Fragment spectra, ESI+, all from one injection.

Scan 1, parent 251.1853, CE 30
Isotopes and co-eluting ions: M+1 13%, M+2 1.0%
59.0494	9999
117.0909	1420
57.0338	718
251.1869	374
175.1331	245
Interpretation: [M+H]+ of C12H26O5; best candidate, uncertain: Tetrapropylene glycol, CC(O)COC(C)COC(C)COC(C)CO. Likely class: Organooxygen compounds. It comes off at 1.5 min.
Chance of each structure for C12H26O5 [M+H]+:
Tetrapropylene glycol, CC(O)COC(C)COC(C)COC(C)CO, p=0.53
CC(O)COCC(C)OC(C)COCC(C)O, p=0.07
1-[2-[2-(2-hydroxypropoxy)propoxy]propoxy]propan-2-ol, CC(O)COCC(C)OCC(C)OCC(C)O, p=0.06
3-[3-[3-(3-hydroxypropoxy)propoxy]propoxy]propan-1-ol, OCCCOCCCOCCCOCCCO, p=0.04
not listed, p=0.30

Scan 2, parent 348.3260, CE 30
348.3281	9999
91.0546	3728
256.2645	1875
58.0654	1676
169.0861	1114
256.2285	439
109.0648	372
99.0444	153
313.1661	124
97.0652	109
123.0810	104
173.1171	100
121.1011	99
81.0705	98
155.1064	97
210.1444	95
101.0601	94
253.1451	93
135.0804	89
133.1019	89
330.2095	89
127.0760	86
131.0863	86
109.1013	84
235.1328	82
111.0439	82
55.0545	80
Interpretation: Ion C23H42NO+, likely [M]+ of C23H42NO; structure open. Likely class: Benzene and substituted derivatives. The spectrum may be mixed. It comes off at 1.5 min.
Chance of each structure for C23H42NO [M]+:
C[N+](C)(CCCCCCCCCCCCCCO)Cc1ccccc1 (in silico), p=0.18
not listed, p=0.82

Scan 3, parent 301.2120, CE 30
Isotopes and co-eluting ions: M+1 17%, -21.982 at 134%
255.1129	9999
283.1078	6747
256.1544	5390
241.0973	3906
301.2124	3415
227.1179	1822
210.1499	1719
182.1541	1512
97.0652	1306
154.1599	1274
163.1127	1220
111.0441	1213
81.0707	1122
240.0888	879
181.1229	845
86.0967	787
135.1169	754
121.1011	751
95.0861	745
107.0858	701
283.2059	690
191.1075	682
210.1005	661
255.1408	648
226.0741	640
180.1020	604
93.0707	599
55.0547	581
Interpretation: Neutral losses: C2H7N to 256.1544, C3H9NO2 to 210.1499. By mass alone: 135.1169 C10H15+, 121.1011 C9H13+, 111.0441 C6H7O2+, 107.0858 C8H11+, 97.0652 C6H9O+, 95.0861 C7H11+, 86.0967 C5H12N+, 55.0547 C4H7+. It comes off at 1.5 min.

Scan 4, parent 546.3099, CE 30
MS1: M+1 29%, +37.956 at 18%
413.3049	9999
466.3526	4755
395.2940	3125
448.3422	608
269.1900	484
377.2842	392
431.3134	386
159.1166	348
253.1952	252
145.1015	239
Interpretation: Composition C27H48NO8S+; not identified further. It comes off at 1.5 min.

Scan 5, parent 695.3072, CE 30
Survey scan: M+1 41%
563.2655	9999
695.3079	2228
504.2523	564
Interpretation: Tentative formulas, best first: C39H43N4O8+, score 0.09. Neutral losses: C5H8O4 to 563.2655. It comes off at 1.5 min.

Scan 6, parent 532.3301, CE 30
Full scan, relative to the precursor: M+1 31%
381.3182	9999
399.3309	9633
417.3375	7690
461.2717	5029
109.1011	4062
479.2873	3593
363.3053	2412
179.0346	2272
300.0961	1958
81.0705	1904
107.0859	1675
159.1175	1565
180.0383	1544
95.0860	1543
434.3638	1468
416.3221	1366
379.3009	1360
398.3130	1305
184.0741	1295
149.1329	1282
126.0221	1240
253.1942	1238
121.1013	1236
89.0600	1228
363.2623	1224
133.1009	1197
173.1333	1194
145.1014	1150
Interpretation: Ion C27H50NO7S+, likely [M+NH4]+ of C27H46O7S; structure open. Likely class: Steroids and steroid derivatives. It comes off at 1.5 min.

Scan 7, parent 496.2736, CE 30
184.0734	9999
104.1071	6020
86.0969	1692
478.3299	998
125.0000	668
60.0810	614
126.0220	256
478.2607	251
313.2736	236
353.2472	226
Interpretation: Tentative formulas, best first: C26H42NO6S+, score 0.29. By mass alone: 104.1071 C5H14NO+, 86.0969 C5H12N+, 60.0810 C3H10N+. The spectrum may be mixed. It comes off at 1.6 min.

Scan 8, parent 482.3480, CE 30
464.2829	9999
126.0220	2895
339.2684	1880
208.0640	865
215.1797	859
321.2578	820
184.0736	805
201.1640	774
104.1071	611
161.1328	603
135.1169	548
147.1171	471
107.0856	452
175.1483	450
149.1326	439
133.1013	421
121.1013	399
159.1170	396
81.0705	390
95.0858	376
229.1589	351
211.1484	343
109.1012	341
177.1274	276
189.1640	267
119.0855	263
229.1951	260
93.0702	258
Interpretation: Best ion formula, uncertain: C27H48NO6+. The call may need more than this one scan. Some main peaks are unassigned, so the spectrum may be mixed. The spectrum may be mixed. It comes off at 1.6 min.

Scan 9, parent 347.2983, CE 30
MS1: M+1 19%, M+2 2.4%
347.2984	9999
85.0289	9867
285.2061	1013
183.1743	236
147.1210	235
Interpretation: Tentative formulas, best first: C20H43O2S+, score 0.09. By mass alone: 85.0289 C4H5O2+. It comes off at 1.6 min.

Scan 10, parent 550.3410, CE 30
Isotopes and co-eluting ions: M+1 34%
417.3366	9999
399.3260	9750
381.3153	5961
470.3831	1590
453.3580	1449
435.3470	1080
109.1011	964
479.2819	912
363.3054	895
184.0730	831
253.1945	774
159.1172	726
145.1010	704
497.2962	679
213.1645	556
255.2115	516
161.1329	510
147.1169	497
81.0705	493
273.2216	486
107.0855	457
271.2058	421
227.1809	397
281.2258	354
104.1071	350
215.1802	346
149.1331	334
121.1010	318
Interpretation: Composition C27H52NO8S+; not identified further. It comes off at 1.6 min.

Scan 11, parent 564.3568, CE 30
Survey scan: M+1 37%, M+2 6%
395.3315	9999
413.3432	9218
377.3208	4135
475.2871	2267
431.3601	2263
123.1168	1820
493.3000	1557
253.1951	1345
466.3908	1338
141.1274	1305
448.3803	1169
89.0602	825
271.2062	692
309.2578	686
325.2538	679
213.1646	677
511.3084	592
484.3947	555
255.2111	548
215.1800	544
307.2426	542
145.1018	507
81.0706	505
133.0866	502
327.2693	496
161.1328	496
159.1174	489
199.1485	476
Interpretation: Composition C28H54NO8S+; not identified further. It comes off at 1.6 min.

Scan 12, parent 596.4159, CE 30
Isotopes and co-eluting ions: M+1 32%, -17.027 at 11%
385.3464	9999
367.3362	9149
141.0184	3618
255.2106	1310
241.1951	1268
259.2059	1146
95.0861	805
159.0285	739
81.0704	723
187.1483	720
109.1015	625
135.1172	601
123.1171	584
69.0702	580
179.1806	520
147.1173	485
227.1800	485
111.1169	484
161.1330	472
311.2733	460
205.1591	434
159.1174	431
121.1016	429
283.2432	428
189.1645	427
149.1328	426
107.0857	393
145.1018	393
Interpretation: Ion C33H58NO8+, likely [M+NH4]+ of C33H54O8; structure open. It comes off at 1.6 min.

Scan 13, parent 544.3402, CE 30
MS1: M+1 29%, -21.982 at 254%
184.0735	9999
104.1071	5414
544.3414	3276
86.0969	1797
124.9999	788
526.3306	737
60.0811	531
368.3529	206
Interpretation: A weak lead: LPC 20:4, C28H50NO7P, [M+H]+. It comes off at 1.6 min.

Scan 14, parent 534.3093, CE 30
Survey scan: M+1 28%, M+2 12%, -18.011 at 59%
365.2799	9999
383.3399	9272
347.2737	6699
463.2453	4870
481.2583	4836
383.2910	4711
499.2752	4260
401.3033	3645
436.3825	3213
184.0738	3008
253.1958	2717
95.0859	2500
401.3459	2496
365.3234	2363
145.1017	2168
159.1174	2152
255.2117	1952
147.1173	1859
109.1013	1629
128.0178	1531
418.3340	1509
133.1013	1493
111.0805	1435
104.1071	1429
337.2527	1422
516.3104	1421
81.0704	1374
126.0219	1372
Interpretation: By mass alone: 159.1174 C12H15+, 147.1173 C11H15+, 145.1017 C11H13+, 133.1013 C10H13+, 111.0805 C7H11O+, 109.1013 C8H13+, 104.1071 C5H14NO+, 95.0859 C7H11+. It comes off at 1.6 min.

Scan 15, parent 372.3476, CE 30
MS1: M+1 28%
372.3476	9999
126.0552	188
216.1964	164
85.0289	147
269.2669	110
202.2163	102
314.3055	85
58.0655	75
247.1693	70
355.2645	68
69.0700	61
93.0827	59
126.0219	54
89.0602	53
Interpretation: Ion C22H46NO3+, likely [M]+ of C22H46NO3; structure open. Likely class: Fatty Acyls. It comes off at 1.6 min.
Chance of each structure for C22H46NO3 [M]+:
C[N+](C)(CCCCCCCCCCO)CCCCCCCCCC(=O)O (in silico), p=0.17
not listed, p=0.83

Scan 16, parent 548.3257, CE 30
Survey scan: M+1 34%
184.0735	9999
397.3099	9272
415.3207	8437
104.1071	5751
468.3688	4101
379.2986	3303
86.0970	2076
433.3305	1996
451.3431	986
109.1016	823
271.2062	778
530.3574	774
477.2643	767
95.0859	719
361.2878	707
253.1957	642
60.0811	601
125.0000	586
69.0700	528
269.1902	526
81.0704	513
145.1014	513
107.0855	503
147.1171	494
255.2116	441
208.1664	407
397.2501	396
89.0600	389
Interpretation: Neutral losses: SO3 to 468.3688. By mass alone: 145.1014 C11H13+, 109.1016 C8H13+, 104.1071 C5H14NO+, 95.0859 C7H11+, 86.0970 C5H12N+, 81.0704 C6H9+, 69.0700 C5H9+, 60.0811 C3H10N+. It comes off at 1.6 min.

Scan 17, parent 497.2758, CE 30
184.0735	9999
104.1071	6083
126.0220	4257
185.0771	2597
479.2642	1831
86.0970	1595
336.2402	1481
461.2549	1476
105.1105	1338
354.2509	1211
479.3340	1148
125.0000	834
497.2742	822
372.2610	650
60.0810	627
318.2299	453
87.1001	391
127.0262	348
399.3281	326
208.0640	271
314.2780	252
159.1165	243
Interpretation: By mass alone: 104.1071 C5H14NO+, 86.0970 C5H12N+, 60.0810 C3H10N+. The spectrum may be mixed. It comes off at 1.6 min.

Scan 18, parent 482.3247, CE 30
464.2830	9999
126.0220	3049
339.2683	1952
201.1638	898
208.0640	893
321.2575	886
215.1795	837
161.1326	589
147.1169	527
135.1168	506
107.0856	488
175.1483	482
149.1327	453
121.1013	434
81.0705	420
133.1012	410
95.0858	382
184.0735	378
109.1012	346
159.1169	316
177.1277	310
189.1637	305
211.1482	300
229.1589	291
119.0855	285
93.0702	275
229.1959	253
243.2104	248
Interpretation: By mass alone: 161.1326 C12H17+, 147.1169 C11H15+, 135.1168 C10H15+. The spectrum may be mixed. It comes off at 1.6 min.

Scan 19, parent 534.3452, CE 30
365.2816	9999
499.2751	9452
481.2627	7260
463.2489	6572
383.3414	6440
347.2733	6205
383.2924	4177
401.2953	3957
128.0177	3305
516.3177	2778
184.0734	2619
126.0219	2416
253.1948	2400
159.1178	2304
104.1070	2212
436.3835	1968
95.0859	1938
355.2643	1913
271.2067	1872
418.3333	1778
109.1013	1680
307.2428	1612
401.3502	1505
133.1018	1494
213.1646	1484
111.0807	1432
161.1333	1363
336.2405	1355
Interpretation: By mass alone: 111.0807 C7H11O+, 109.1013 C8H13+, 104.1070 C5H14NO+, 95.0859 C7H11+. The spectrum may be mixed. It comes off at 1.6 min.

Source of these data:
Mass spectrometer: Thermo Q Exactive HF hybrid Orbitrap
Sample metadata: run type: pooled QC; chromatography: HILIC; XBridge BEH Amide (100 x 2.1mm,2.5um); material: Feces
Title: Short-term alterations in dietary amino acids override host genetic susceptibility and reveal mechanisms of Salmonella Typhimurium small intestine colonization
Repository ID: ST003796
